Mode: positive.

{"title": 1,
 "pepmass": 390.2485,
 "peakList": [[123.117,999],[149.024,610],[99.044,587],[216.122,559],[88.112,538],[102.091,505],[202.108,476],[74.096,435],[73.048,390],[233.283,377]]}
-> Tentative composition C19H36NO7+. A better scan would help confirm this. Estimated probability 0.82. The spectrum may be mixed. It comes off at 2.7 min. CE 30.
Fragment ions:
- m/z 74.096 C4H12N+
- m/z 88.112 C5H14N+
- m/z 99.044 C5H7O2+
- m/z 102.091 C5H12NO+
- m/z 123.117 C9H15+
- m/z 149.024 C8H5O3+
- m/z 202.108 C9H16NO4+
- m/z 216.122 C10H18NO4+

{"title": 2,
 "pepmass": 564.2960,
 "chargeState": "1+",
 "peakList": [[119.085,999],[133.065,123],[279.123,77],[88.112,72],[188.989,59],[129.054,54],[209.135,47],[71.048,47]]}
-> Tentative composition C33H42NO7+. Estimated probability 0.60. It comes off at 2.7 min. CE 30.
Fragment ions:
- m/z 71.048 C4H7O+
- m/z 119.085 C9H11+
- m/z 129.054 C6H9O3+
- m/z 133.065 C9H9O+
- m/z 279.123 C15H19O5+

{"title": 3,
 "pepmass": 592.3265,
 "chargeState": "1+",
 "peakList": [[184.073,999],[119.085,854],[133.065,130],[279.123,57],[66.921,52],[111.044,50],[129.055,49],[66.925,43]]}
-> Low-mass fragments fit 119.085 C9H11+, 111.044 C6H7O2+. It comes off at 2.7 min. CE 30.

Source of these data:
Species: Caenorhabditis elegans
Acquired on: Thermo Orbitrap ID-X Tribrid
Study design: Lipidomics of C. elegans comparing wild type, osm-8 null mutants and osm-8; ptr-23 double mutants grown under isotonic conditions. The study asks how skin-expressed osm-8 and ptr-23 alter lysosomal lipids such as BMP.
Time: day 1 adult
Material: whole worms (day 1 adults)
Medium: NGM plates with OP50, 51 mM NaCl
Method: positive mode lipidomics, C18
Genotype: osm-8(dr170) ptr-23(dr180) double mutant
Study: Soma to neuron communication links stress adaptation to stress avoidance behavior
